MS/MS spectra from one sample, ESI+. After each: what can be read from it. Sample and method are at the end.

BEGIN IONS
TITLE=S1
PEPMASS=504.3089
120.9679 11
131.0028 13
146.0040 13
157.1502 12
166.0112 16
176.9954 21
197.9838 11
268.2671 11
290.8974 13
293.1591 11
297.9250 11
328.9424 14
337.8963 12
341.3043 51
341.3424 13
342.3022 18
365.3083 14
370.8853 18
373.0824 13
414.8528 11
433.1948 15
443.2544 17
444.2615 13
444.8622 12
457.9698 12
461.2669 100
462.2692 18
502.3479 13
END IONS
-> Probably LPE 18:0, C23H48NO7P, as [M+Na]+. Retention 407 s.

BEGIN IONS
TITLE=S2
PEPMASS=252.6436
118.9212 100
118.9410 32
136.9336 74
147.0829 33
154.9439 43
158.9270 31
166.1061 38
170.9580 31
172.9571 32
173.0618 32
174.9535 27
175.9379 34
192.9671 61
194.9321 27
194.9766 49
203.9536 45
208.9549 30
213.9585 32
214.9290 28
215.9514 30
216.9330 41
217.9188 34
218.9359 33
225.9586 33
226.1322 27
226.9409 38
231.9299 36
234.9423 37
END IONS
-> Likely inorganic or metal-containing ion. (p = 0.65). Retention 417 s.

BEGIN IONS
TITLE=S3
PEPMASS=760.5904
124.9994 8
146.9839 7 C4H4O4P+
184.0753 100 C5H15NO4P+
185.0809 8
186.0786 6
186.0937 6
305.1441 6
363.1813 6
415.2866 6 C26H39O4+
418.8877 6
552.5144 7
558.7720 7
577.5410 6
585.7498 7
599.8062 5
629.7567 9
632.3163 12
636.7278 8
637.7678 6
640.3790 6
646.7403 6
674.7109 10
697.4695 6
698.4843 6
700.8268 6
713.3264 7
758.5821 12
760.5898 8 C42H83NO8P+ precursor
END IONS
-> Ion C42H83NO8P+, likely [M+H]+ of C42H82NO8P; structure open. Class: Glycerophospholipids. (p = 0.96). Retention 420 s.

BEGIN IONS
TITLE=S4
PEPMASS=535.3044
123.1161 6
124.9981 5
139.0074 6
176.9937 44 C3H7NaO5P+
178.0007 5
195.0037 100 C3H9NaO6P+
196.0033 6
227.9374 5
248.1932 5
269.0431 29
341.3089 71
342.3106 18
343.3149 10
350.9783 5
363.2961 5
381.3026 11 C23H41O4+
443.2596 19 C23H40O6P+ (loss of CH9NaO3)
444.2626 8
450.8300 5
459.2100 5
461.2641 12 C21H43NaO7P+ (loss of C3H6O2)
463.2704 5
473.3115 7
476.8315 5
518.2946 5
532.3475 9
532.3886 8
535.3015 40 C24H49NaO9P+ precursor
END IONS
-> Tentatively the lipid LPG 18:0 (C24H49O9P, [M+Na]+). (p = 0.61). Retention 428 s.

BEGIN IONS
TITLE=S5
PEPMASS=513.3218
98.9853 29 H4O4P+
104.1044 9
111.1150 9
125.0048 8
155.0137 12
176.9954 8 C5H6O5P+
184.0726 9
191.1825 12
275.9291 9
285.2867 9
286.2946 8
295.1935 9
305.1406 9
334.8995 10
337.0847 9
341.3066 100 C21H41O3+
342.3069 24
343.3183 10
361.2042 9
369.2368 10
383.3387 11
406.8335 9
413.4717 8
438.8215 8
444.8453 9
467.8221 10
492.3971 8
511.5511 8
END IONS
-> Probably LPG 18:0, C24H49O9P, as [M+H]+. (p = 0.75). Retention 430 s.

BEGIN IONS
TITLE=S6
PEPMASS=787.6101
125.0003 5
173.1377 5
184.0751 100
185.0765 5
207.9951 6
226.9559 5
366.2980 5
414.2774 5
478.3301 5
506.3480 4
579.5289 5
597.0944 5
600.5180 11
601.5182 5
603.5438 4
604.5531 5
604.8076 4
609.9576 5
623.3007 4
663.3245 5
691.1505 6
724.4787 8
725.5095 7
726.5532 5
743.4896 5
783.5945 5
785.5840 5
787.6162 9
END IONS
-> Ion formula probably C44H85NO8P+. The selected precursor is its M+1 isotope peak. (p = 0.79). Retention 446 s.

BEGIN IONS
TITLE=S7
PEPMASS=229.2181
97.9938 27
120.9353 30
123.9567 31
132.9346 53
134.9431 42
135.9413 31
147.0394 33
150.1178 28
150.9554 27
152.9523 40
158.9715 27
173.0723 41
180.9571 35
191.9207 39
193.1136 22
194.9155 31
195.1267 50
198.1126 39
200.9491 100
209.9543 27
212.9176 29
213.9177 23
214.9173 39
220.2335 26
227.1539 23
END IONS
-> Ion formula probably C14H29O2+. Some main peaks are unassigned, so the spectrum may be mixed. Retention 451 s.

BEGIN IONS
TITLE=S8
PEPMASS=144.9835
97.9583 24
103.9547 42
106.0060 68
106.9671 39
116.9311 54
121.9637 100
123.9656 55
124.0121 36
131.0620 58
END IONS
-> Likely inorganic or metal-containing ion. (p = 0.65). Retention 452 s.

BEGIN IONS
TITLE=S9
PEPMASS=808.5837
184.0744 100
185.0811 16 C9H13O4+
368.8774 7
465.8699 9
468.8343 7
530.8378 6
539.7937 7
575.9651 9
603.5651 6
612.2699 10
624.5037 6
625.4888 12
625.5227 7
627.1025 9
627.5361 7
629.7266 6
659.2149 6
678.4432 8
683.7097 9
710.6924 7
711.1806 9
747.5554 7
749.5104 12 C41H75NaO8P+ (loss of C3H9N)
750.5374 6
804.5378 7
805.4299 6
806.5675 11
808.5879 38 C44H84NNaO8P+ precursor
END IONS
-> Ion formula probably C44H84NNaO8P+. Another ion of the same compound would help confirm this. (p = 0.54). Retention 465 s.

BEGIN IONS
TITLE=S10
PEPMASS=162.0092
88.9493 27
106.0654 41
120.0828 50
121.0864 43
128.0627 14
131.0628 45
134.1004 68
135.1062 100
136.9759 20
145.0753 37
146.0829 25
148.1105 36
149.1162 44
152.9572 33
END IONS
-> No annotation. Retention 479 s.

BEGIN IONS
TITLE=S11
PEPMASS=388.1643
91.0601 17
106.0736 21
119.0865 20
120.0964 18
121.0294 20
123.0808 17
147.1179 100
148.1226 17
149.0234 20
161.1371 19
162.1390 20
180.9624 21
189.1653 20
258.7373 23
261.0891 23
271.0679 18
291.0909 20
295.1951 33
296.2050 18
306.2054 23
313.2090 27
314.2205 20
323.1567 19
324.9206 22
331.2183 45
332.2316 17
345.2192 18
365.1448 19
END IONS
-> No confident match or formula. Retention 481 s.

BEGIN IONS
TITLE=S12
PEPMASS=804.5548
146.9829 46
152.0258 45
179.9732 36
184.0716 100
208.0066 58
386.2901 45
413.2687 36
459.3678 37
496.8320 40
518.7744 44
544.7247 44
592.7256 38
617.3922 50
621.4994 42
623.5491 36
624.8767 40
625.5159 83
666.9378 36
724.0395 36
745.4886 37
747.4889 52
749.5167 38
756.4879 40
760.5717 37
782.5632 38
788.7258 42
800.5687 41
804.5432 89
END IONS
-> Ion formula probably C44H80NNaO8P+. Another ion of the same compound would help confirm this. Retention 487 s.

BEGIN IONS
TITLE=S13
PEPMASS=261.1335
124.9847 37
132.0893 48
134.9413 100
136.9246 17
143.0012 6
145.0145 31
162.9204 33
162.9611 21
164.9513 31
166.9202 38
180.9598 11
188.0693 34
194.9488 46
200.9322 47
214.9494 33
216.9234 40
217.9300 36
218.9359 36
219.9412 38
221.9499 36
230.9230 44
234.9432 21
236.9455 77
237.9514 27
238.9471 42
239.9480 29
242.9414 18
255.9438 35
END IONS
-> Losses from the precursor: C5H7NO3 to 132.0893. Retention 487 s.

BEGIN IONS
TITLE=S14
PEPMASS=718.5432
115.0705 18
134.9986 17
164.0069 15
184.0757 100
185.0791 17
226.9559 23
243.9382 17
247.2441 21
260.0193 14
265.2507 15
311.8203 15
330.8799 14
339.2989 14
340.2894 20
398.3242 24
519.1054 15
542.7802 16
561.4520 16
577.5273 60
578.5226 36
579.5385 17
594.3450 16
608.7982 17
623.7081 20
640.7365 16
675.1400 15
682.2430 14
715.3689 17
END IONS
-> The ion is C39H77NO8P+. Some main peaks are unassigned, so the spectrum may be mixed. Retention 488 s.

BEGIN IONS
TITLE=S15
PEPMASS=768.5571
146.9839 9 C4H4O4P+
164.0101 26 C2H8NNaO4P+
184.0750 100
185.0777 12
236.1344 10
301.1972 9 C23H25+
323.3142 10
375.2960 8
385.2152 10
478.3445 29 C26H50NNaO3P+
534.2961 10
561.1360 9
599.4883 15
604.1079 9
625.5229 11
625.5634 10
626.5294 13
628.5336 11
669.8242 10
697.4957 9
707.4780 9
707.5198 19
709.5082 10
720.0554 9
723.4965 8 C39H73NaO8P+ (loss of C2H7N)
731.3030 10
756.5576 9
768.5498 32 C41H80NNaO8P+ precursor
END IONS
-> Ion formula probably C41H80NNaO8P+. Class: Glycerophospholipids. (p = 0.58). Retention 490 s.

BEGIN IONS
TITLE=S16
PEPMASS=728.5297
131.0871 24 C10H11+
135.1188 21
137.1343 17
146.9840 44 C4H4O4P+
164.0120 17 C4H7NO4P+
166.1600 16 C11H20N+
184.0795 30
293.1624 21
301.2041 18 C16H29O5+
307.3060 16
337.2754 100 C21H37O3+
338.2801 33
339.2977 16
340.2960 36
352.7440 20
363.2941 18 C26H37N+•
363.3444 16
391.2875 16 C24H39O4+
392.2970 51 C27H38NO+
480.1138 17
545.4568 39 C35H61O4+
546.4567 29 C34H60NO4+
585.5283 20 C39H69O3+
669.4515 78 C37H66O8P+ (loss of C3H9N)
670.4592 21 C37H67O8P+•
671.4890 23 C37H70NO7P+•
725.5450 25
728.5245 69 C40H75NO8P+ precursor
END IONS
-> Ion formula probably C40H75NO8P+. Class: Glycerophospholipids. (p = 0.63). Retention 493 s.

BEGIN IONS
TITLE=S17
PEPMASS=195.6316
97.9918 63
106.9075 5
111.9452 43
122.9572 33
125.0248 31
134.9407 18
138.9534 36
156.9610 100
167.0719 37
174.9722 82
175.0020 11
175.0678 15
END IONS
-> Likely inorganic or metal-containing ion. (p = 0.65). Retention 493 s.

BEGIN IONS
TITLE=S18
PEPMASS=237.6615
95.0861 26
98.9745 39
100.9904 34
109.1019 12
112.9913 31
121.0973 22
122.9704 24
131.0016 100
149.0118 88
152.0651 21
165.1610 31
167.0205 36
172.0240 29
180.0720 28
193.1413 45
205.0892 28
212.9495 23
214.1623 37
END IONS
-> Unknown. Retention 507 s.

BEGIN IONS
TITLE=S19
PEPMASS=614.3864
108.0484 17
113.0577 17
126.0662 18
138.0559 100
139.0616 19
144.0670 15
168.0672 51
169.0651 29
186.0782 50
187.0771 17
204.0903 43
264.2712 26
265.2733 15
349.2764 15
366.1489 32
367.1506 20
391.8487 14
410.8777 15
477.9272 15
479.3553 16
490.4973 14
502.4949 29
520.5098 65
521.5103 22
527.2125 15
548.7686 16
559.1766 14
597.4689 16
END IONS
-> No confident match or formula. Retention 522 s.

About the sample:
Source: Homo sapiens
Acquired on: maXis
Preparation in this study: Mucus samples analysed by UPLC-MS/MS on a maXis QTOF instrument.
This injection: material: lung mucus (sputum)
Study: CF sinusitis samples
